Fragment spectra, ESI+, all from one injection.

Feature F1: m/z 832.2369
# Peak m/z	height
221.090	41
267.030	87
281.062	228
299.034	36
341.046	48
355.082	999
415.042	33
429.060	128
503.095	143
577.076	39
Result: Reads as siloxane background ion. A better scan would help confirm this. It comes off at 23.3 min.

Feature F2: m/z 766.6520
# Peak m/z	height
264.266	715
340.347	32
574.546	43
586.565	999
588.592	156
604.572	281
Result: Probably HexCer 40:1;O2, C46H89NO8, as [M+H-H2O]+. It comes off at 23.3 min.

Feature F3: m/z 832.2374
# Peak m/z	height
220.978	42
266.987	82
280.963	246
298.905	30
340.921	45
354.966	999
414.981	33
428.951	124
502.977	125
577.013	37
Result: Reads as siloxane background ion. A better scan would help confirm this. It comes off at 23.4 min.

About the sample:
Instrument: LTQ Velos ETD
Method: LC-MS/MS lipidomics positive mode
Run type: pooled QC
Data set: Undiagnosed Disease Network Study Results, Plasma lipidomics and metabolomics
